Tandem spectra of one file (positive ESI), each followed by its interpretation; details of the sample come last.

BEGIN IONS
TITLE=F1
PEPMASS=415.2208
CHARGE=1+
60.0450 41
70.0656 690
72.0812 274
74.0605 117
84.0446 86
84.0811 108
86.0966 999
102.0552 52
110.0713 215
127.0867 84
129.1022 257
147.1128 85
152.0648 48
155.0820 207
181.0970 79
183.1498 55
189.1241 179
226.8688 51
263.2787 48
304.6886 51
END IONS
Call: Tentative composition C18H31N4O7+. It comes off at 0.8 min.
Annotated peaks: 60.0450 C2H6NO+; 70.0656 C4H8N+; 72.0812 C4H10N+; 74.0605 C3H8NO+; 84.0446 C4H6NO+; 84.0811 C5H10N+; 86.0966 C5H12N+; 102.0552 C4H8NO2+; 110.0713 C5H8N3+; 127.0867 C6H11N2O+; 147.1128 C6H15N2O2+; 155.0820 C7H11N2O2+; 181.0970 C9H13N2O2+; 183.1498 C10H19N2O+; 189.1241 C8H17N2O3+

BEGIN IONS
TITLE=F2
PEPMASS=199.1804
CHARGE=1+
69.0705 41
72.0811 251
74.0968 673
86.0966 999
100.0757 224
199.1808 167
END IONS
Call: The ion is C11H23N2O+. A better scan would help confirm this. It comes off at 0.8 min.
Annotated peaks: 69.0705 C5H9+; 72.0811 C4H10N+; 74.0968 C4H12N+; 86.0966 C5H12N+; 100.0757 C5H10NO+ (loss of C6H13N); 199.1808 C11H23N2O+ (precursor)

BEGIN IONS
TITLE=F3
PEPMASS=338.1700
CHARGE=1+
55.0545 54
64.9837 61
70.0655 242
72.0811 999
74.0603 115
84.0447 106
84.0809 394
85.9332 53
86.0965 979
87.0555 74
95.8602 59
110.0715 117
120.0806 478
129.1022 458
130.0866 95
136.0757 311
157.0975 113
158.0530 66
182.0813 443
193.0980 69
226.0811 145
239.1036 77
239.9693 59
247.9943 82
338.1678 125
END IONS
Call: [M+H]+ of C16H23N3O5; a weak lead is Val-Gly-Tyr, CC(C)C(N)C(=O)NCC(=O)NC(Cc1ccc(O)cc1)C(=O)O or something close to it. It comes off at 0.8 min.
Chance of each structure for C16H23N3O5 [M+H]+: 0.34 Val-Gly-Tyr, CC(C)C(N)C(=O)NCC(=O)NC(Cc1ccc(O)cc1)C(=O)O; 0.08 Gly-Val-Tyr, CC(C)C(NC(=O)CN)C(=O)NC(Cc1ccc(O)cc1)C(=O)O; 0.58 not listed
Annotated peaks: 55.0545 C4H7+; 70.0655 C4H8N+; 72.0811 C4H10N+; 74.0603 C3H8NO+; 84.0447 C4H6NO+; 84.0809 C5H10N+; 86.0965 C5H12N+; 87.0555 C3H7N2O+; 110.0715 C5H8N3+; 120.0806 C8H10N+; 130.0866 C6H12NO2+; 136.0757 C8H10NO+; 157.0975 C7H13N2O2+; 182.0813 C9H12NO3+; 193.0980 C10H13N2O2+; 239.1036 C11H15N2O4+ (loss of C5H9NO); 338.1678 C16H24N3O5+ (precursor)

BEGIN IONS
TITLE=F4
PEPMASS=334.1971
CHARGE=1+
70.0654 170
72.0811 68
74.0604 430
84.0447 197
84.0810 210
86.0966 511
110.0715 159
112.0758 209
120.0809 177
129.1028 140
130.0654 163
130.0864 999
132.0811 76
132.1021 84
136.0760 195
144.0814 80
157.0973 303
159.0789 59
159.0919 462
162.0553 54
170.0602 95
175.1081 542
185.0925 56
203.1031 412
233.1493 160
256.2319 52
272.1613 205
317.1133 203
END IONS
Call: [M+H]+ of C14H27N3O6; a weak lead is Thr-Thr-Leu, CC(C)CC(NC(=O)C(NC(=O)C(N)C(C)O)C(C)O)C(=O)O or something close to it. It comes off at 0.8 min.
Annotated peaks: 70.0654 C4H8N+; 72.0811 C4H10N+; 74.0604 C3H8NO+; 84.0447 C4H6NO+; 84.0810 C5H10N+; 86.0966 C5H12N+; 110.0715 C5H8N3+; 112.0758 C6H10NO+; 120.0809 C8H10N+; 130.0654 C9H8N+; 130.0864 C6H12NO2+; 132.0811 C9H10N+; 132.1021 C6H14NO2+; 136.0760 C8H10NO+; 144.0814 C10H10N+; 157.0973 C7H13N2O2+; 159.0919 C10H11N2+; 162.0553 C9H8NO2+; 170.0602 C11H8NO+; 175.1081 C7H15N2O3+; 185.0925 C8H13N2O3+; 203.1031 C8H15N2O4+; 233.1493 C10H21N2O4+; 272.1613 C12H22N3O4+ (loss of C2H6O2)

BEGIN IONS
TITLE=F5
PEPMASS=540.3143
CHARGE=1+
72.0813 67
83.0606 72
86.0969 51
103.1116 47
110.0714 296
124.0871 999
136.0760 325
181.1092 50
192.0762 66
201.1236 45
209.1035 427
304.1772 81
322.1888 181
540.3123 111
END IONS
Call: Ion C24H42N7O7+, likely [M+H]+ of C24H41N7O7; structure open. Likely class: Polypeptides. A better scan would help confirm this. It comes off at 0.8 min.
Annotated peaks: 72.0813 C4H10N+; 83.0606 C4H7N2+; 86.0969 C5H12N+; 103.1116 C6H15O+; 110.0714 C5H8N3+; 124.0871 C6H10N3+; 136.0760 C8H10NO+; 181.1092 C8H13N4O+; 192.0762 C9H10N3O2+; 201.1236 C9H17N2O3+; 209.1035 C9H13N4O2+; 322.1888 C15H24N5O3+; 540.3123 C24H42N7O7+ (precursor)

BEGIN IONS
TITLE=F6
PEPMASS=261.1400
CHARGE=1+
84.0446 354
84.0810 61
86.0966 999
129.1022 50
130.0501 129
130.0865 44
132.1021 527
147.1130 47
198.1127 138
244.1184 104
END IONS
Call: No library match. No formula scored well. Small ions: 132.1021 C6H14NO2+, 86.0966 C5H12N+, 84.0810 C5H10N+, 84.0446 C4H6NO+. It comes off at 0.8 min.

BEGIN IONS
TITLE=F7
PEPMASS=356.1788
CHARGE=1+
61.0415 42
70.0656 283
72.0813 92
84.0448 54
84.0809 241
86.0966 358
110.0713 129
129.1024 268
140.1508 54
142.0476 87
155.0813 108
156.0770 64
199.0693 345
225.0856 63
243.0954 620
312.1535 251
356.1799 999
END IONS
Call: Ion C14H27N3NaO6+, likely [M+Na]+ of C14H27N3O6; structure open. It comes off at 0.9 min.
Annotated peaks: 70.0656 C4H8N+; 72.0813 C4H10N+; 84.0448 C4H6NO+; 84.0809 C5H10N+; 86.0966 C5H12N+; 110.0713 C5H8N3+; 142.0476 C4H9NNaO3+; 155.0813 C7H11N2O2+; 156.0770 C6H10N3O2+; 199.0693 C6H12N2NaO4+; 225.0856 C8H14N2NaO4+; 243.0954 C8H16N2NaO5+; 312.1535 C12H23N3NaO5+ (loss of C2H4O); 356.1799 C14H27N3NaO6+ (precursor)

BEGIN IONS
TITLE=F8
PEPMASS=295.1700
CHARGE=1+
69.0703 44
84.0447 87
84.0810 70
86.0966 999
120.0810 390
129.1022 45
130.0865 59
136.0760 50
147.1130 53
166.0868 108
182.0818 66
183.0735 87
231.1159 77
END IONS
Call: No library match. No formula scored well. Small ions: 147.1130 C6H15N2O2+, 130.0865 C6H12NO2+, 120.0810 C8H10N+, 86.0966 C5H12N+, 84.0810 C5H10N+, 84.0447 C4H6NO+. It comes off at 0.9 min.

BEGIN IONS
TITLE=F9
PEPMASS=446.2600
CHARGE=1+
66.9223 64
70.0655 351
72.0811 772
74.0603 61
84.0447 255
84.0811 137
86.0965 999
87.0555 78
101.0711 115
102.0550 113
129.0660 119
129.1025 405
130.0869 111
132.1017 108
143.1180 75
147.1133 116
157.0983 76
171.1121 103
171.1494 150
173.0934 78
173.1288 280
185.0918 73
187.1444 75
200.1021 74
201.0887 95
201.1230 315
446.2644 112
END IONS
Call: Ion C19H36N5O7+, likely [M+H]+ of C19H35N5O7; structure open. A better scan would help confirm this. It comes off at 0.9 min.
Chance of each structure for C19H35N5O7 [M+H]+: 0.07 CC(C)CC(NC(=O)C(CO)NC(=O)C(CCC(N)=O)NC(=O)C(N)C(C)C)C(=O)O (in silico); 0.04 CCC(C)C(NC(=O)C(CO)NC(=O)C(CCC(N)=O)NC(=O)C(N)C(C)C)C(=O)O (in silico); 0.89 not listed
Annotated peaks: 70.0655 C4H8N+; 72.0811 C4H10N+; 74.0603 C3H8NO+; 84.0447 C4H6NO+; 84.0811 C5H10N+; 86.0965 C5H12N+; 87.0555 C3H7N2O+; 101.0711 C4H9N2O+; 102.0550 C4H8NO2+; 129.0660 C5H9N2O2+; 130.0869 C6H12NO2+; 132.1017 C6H14NO2+; 143.1180 C7H15N2O+; 147.1133 C6H15N2O2+; 157.0983 C7H13N2O2+; 171.1494 C9H19N2O+; 173.1288 C8H17N2O2+; 185.0918 C8H13N2O3+; 187.1444 C9H19N2O2+; 201.1230 C9H17N2O3+; 446.2644 C19H36N5O7+ (precursor)

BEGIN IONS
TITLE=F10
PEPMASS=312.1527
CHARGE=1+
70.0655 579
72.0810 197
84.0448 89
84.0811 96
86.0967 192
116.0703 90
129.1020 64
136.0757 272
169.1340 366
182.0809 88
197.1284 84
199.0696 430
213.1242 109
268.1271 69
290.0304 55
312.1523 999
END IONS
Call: Tentative composition C9H22N5O7+. May be an in-source fragment. It comes off at 0.9 min.
Annotated peaks: 70.0655 C4H8N+; 72.0810 C4H10N+; 84.0448 C4H6NO+; 84.0811 C5H10N+; 86.0967 C5H12N+; 116.0703 C5H10NO2+; 182.0809 C7H10N4O2+•; 312.1523 C9H22N5O7+ (precursor)

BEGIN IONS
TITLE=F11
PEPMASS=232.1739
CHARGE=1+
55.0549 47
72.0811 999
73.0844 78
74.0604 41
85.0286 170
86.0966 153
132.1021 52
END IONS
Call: Ion C11H23N2O3+, likely [M+H]+ of C11H22N2O3; structure open. What was isolated is the M+1 isotope of that ion. It comes off at 0.9 min.

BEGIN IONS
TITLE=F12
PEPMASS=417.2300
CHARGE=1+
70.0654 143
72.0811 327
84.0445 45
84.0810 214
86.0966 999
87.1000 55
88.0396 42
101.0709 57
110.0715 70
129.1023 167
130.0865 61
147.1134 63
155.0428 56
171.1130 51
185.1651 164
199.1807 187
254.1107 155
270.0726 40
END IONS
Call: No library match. No formula scored well. Small ions: 171.1130 C8H15N2O2+, 147.1134 C6H15N2O2+, 130.0865 C6H12NO2+, 110.0715 C5H8N3+, 101.0709 C4H9N2O+, 86.0966 C5H12N+, 84.0810 C5H10N+, 72.0811 C4H10N+, 70.0654 C4H8N+. It comes off at 0.9 min.

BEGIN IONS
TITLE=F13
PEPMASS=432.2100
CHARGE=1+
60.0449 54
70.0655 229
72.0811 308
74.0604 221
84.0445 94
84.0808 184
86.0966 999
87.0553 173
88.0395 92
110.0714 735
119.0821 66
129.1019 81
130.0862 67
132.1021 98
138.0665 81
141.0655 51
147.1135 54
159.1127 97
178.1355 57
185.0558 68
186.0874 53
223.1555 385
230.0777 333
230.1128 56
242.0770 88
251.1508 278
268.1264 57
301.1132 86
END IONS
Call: Ion C17H30N5O8+, likely [M+H]+ of C17H29N5O8; structure open. A better scan would help confirm this. It comes off at 0.9 min.
Annotated peaks: 60.0449 C2H6NO+; 70.0655 C4H8N+; 72.0811 C4H10N+; 74.0604 C3H8NO+; 84.0445 C4H6NO+; 84.0808 C5H10N+; 86.0966 C5H12N+; 87.0553 C3H7N2O+; 88.0395 C3H6NO2+; 110.0714 C5H8N3+; 119.0821 C4H11N2O2+; 130.0862 C6H12NO2+; 132.1021 C6H14NO2+; 138.0665 C6H8N3O+; 141.0655 C6H9N2O2+; 147.1135 C6H15N2O2+; 159.1127 C7H15N2O2+; 185.0558 C7H9N2O4+; 186.0874 C7H12N3O3+; 223.1555 C11H19N4O+; 230.0777 C8H12N3O5+; 242.0770 C9H12N3O5+; 251.1508 C12H19N4O2+; 268.1264 C7H18N5O6+

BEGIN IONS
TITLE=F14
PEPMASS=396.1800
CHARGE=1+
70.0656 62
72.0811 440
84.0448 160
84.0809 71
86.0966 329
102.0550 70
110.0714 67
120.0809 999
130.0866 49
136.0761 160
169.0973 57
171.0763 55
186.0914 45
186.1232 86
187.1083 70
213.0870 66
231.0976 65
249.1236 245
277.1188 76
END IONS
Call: Tentative composition C15H30N3O7S+. Another ion of the same compound would help confirm this. It comes off at 0.9 min.
Annotated peaks: 70.0656 C4H8N+; 72.0811 C4H10N+; 84.0448 C4H6NO+; 84.0809 C5H10N+; 86.0966 C5H12N+; 102.0550 C4H8NO2+; 110.0714 C5H8N3+; 120.0809 C8H10N+; 130.0866 C6H12NO2+; 136.0761 C8H10NO+; 169.0973 C8H13N2O2+; 171.0763 C7H11N2O3+; 186.0914 C12H12NO+; 186.1232 C8H16N3O2+; 187.1083 C8H15N2O3+; 213.0870 C9H13N2O4+; 231.0976 C9H15N2O5+; 249.1236 C13H17N2O3+; 277.1188 C14H17N2O4+

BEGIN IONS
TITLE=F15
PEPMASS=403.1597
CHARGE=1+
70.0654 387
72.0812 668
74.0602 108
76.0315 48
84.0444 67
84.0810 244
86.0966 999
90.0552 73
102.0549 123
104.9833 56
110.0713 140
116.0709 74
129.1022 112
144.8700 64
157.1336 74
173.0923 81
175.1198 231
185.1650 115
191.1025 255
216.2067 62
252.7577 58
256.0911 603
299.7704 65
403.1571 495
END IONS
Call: Tentative composition C17H24N4NaO6+. Another ion of the same compound would help confirm this. It comes off at 0.9 min.
Annotated peaks: 70.0654 C4H8N+; 72.0812 C4H10N+; 74.0602 C3H8NO+; 84.0444 C4H6NO+; 84.0810 C5H10N+; 86.0966 C5H12N+; 90.0552 C3H8NO2+; 102.0549 C4H8NO2+; 110.0713 C5H8N3+; 116.0709 C5H10NO2+; 157.1336 C8H17N2O+; 173.0923 C7H13N2O3+; 175.1198 C6H15N4O2+; 185.1650 C10H21N2O+; 191.1025 C7H15N2O4+; 256.0911 C8H15N3NaO5+; 403.1571 C17H24N4NaO6+ (precursor)

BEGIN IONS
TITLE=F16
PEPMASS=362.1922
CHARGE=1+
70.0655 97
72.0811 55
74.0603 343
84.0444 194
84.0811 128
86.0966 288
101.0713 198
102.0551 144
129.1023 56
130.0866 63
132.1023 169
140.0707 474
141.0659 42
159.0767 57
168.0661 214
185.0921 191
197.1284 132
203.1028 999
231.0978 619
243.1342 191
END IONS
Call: [M+H]+ of C15H27N3O7; a weak lead is Thr-Glu-Ile, CCC(C)C(NC(=O)C(CCC(=O)O)NC(=O)C(N)C(C)O)C(=O)O or something close to it. Likely class: Polypeptides. It comes off at 1.0 min.
Chance of each structure for C15H27N3O7 [M+H]+: 0.25 Thr-Glu-Leu, CC(C)CC(NC(=O)C(CCC(=O)O)NC(=O)C(N)C(C)O)C(=O)O; 0.09 Thr-Glu-Ile, CCC(C)C(NC(=O)C(CCC(=O)O)NC(=O)C(N)C(C)O)C(=O)O; 0.66 not listed
Annotated peaks: 70.0655 C4H8N+; 72.0811 C4H10N+; 74.0603 C3H8NO+; 84.0444 C4H6NO+; 84.0811 C5H10N+; 86.0966 C5H12N+; 101.0713 C4H9N2O+; 102.0551 C4H8NO2+; 130.0866 C6H12NO2+; 132.1023 C6H14NO2+; 140.0707 C7H10NO2+; 141.0659 C6H9N2O2+; 159.0767 C6H11N2O3+; 168.0661 C8H10NO3+; 185.0921 C8H13N2O3+; 197.1284 C10H17N2O2+; 203.1028 C8H15N2O4+; 231.0978 C9H15N2O5+; 243.1342 C11H19N2O4+

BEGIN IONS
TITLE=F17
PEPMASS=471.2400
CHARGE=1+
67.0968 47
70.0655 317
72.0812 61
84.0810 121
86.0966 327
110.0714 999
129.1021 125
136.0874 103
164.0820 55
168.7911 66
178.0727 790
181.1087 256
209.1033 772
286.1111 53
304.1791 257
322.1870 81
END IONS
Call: Ion C20H35N6O5S+, likely [M+H]+ of C20H34N6O5S; structure open. It comes off at 1.0 min.
Chance of each structure for C20H34N6O5S [M+H]+: 0.07 CCC(C)C(NC(=O)C(C)NC(=O)C(N)Cc1cnc[nH]1)C(=O)NC(CCSC)C(=O)O (in silico); 0.05 CSCCC(NC(=O)C(CC(C)C)NC(=O)C(C)NC(=O)C(N)Cc1cnc[nH]1)C(=O)O (in silico); 0.88 not listed
Annotated peaks: 70.0655 C4H8N+; 72.0812 C4H10N+; 84.0810 C5H10N+; 86.0966 C5H12N+; 110.0714 C5H8N3+; 136.0874 C7H10N3+; 164.0820 C8H10N3O+; 178.0727 C7H8N5O+; 181.1087 C8H13N4O+; 209.1033 C9H13N4O2+; 286.1111 C13H20NO4S+; 304.1791 C17H24N2O3+•; 322.1870 C15H24N5O3+

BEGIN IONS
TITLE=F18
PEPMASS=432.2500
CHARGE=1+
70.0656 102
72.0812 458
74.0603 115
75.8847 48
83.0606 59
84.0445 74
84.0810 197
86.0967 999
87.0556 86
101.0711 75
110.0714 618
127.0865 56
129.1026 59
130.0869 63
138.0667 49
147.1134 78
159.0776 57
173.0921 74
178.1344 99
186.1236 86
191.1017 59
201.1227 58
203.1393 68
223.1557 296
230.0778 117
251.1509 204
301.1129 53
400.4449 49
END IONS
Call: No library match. Tentative formulas, best first: C23H34N3O5+ 0.24. Small ions: 173.0921 C7H13N2O3+, 147.1134 C6H15N2O2+, 130.0869 C6H12NO2+, 127.0865 C6H11N2O+, 110.0714 C5H8N3+, 101.0711 C4H9N2O+, 87.0556 C3H7N2O+, 86.0967 C5H12N+, 84.0810 C5H10N+, 84.0445 C4H6NO+, 83.0606 C4H7N2+, 74.0603 C3H8NO+, 72.0812 C4H10N+, 70.0656 C4H8N+. It comes off at 1.0 min.

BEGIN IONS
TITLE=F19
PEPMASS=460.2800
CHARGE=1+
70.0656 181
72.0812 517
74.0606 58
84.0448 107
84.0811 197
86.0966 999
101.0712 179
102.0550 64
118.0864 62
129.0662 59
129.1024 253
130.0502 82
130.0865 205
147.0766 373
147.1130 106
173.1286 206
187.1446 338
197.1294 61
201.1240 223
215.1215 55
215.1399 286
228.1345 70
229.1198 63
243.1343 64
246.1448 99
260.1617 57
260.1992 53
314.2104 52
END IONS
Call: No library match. Tentative formulas, best first: C25H38N3O5+ 0.50. Top candidate: [M+H]+ of C25H37N3O5. If C25H38N3O5+: peaks explained: 260.1617 C11H22N3O4+, 246.1448 C10H20N3O4+, 243.1343 C11H19N2O4+, 228.1345 C10H18N3O3+, 215.1399 C10H19N2O3+, 201.1240 C9H17N2O3+, 197.1294 C10H17N2O2+, 187.1446 C9H19N2O2+, 173.1286 C8H17N2O2+, 147.1130 C6H15N2O2+, 147.0766 C5H11N2O3+, 130.0865 C6H12NO2+, 130.0502 C5H8NO3+, 129.0662 C5H9N2O2+, 118.0864 C5H12NO2+, 102.0550 C4H8NO2+, 101.0712 C4H9N2O+, 86.0966 C5H12N+, 84.0811 C5H10N+, 84.0448 C4H6NO+, 74.0606 C3H8NO+, 72.0812 C4H10N+, 70.0656 C4H8N+. It comes off at 1.0 min.

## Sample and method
Organism: Mus musculus
MS platform: Q Exactive
Extract: methanol-water (1:1)
Material: caecum
Method: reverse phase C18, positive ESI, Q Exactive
Dataset: ABX 3D Mouse Plates 1-16
